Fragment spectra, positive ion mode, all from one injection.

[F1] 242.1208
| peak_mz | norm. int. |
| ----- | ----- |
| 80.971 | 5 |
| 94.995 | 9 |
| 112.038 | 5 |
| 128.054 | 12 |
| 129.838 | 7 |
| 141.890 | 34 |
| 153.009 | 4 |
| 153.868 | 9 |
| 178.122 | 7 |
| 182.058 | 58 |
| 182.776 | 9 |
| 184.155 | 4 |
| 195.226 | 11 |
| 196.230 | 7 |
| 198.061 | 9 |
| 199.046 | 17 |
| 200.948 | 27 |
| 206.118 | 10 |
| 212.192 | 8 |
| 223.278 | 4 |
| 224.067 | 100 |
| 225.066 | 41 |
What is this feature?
Best ion formula, uncertain: C12H20NO2S+. This scan alone may not settle the call. Much of the strong signal is not assigned to this ion. RT = 3 s

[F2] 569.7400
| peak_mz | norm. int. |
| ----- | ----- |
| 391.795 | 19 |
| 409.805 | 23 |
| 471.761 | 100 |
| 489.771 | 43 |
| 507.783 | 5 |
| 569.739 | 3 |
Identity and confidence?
Likely inorganic or metal-containing ion. Confidence 0.80. RT = 3 s

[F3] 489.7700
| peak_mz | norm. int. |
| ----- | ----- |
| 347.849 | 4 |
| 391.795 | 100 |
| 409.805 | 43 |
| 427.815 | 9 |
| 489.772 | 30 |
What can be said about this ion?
Likely inorganic or metal-containing ion. Confidence 0.80. RT = 6 s

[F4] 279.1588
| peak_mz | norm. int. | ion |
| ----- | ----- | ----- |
| 95.086 | 5 | C7H11+ (loss of C9H12O4) |
| 149.023 | 100 | C8H5O3+ (loss of C8H18O) |
| 158.922 | 9 |  |
| 180.904 | 41 |  |
| 180.934 | 7 |  |
| 200.934 | 6 |  |
| 201.046 | 5 |  |
| 229.925 | 6 |  |
| 260.861 | 54 |  |
| 261.137 | 8 |  |
Annotation?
C16H23O4+; most likely C16H22O4 as [M+H]+. No structure assigned. Class: Benzene and substituted derivatives. This scan alone may not settle the call. Confidence 0.86. RT = 9 s.
Ranked candidates for C16H22O4 [M+H]+: Dibutyl phthalate, CCCCOC(=O)c1ccccc1C(=O)OCCCC (30%) | Diisobutyl phthalate, CC(C)COC(=O)c1ccccc1C(=O)OCC(C)C (7%) | MEHP, CCCCC(CC)COC(=O)c1ccccc1C(=O)O (4%) | Octyl hydrogen phthalate, CCCCCCCCOC(=O)c1ccccc1C(=O)O (4%) | something else (55%)

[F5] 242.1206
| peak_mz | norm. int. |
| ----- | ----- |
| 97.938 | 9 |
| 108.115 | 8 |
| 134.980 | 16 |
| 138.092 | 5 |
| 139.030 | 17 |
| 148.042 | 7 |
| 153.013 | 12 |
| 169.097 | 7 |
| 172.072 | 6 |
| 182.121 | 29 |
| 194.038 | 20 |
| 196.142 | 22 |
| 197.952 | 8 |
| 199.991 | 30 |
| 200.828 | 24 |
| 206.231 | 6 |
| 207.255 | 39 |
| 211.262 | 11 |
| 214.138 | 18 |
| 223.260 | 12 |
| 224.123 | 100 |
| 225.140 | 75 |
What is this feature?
Best ion formula, uncertain: C12H20NO2S+. This scan alone may not settle the call. Much of the strong signal is not assigned to this ion. RT = 14 s

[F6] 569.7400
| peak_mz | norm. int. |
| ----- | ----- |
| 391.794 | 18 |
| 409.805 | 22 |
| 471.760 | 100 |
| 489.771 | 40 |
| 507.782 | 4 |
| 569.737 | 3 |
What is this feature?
Likely inorganic or metal-containing ion. Confidence 0.80. RT = 14 s

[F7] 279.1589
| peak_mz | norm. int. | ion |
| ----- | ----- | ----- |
| 98.914 | 5 |  |
| 120.922 | 4 |  |
| 137.827 | 4 |  |
| 148.866 | 4 |  |
| 149.023 | 100 | C8H5O3+ (loss of C8H18O) |
| 158.922 | 11 |  |
| 180.904 | 39 |  |
| 200.932 | 6 |  |
| 223.204 | 4 |  |
| 223.231 | 4 |  |
| 229.924 | 6 |  |
| 260.861 | 48 |  |
| 279.156 | 25 | C16H23O4+ precursor |
Best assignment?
C16H23O4+; most likely C16H22O4 as [M+H]+. No structure assigned. Class: Benzene and substituted derivatives. This scan alone may not settle the call. Confidence 0.90. RT = 19 s.
Ranked candidates for C16H22O4 [M+H]+: Dibutyl phthalate, CCCCOC(=O)c1ccccc1C(=O)OCCCC (29%) | Diisobutyl phthalate, CC(C)COC(=O)c1ccccc1C(=O)OCC(C)C (9%) | MEHP, CCCCC(CC)COC(=O)c1ccccc1C(=O)O (6%) | Octyl hydrogen phthalate, CCCCCCCCOC(=O)c1ccccc1C(=O)O (4%) | something else (52%)

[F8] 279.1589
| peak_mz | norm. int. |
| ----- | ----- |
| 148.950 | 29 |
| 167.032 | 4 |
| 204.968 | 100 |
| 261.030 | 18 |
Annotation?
The ion is C16H23O4+. This scan alone may not settle the call. Much of the strong signal is not assigned to this ion. RT = 20 s

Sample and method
MS platform: LTQ Velos ETD
Preparation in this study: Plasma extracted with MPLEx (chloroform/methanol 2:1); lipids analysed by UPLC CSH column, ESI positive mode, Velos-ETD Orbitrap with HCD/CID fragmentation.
Method: LC-MS/MS lipidomics, positive mode
Run type: pooled QC
Study: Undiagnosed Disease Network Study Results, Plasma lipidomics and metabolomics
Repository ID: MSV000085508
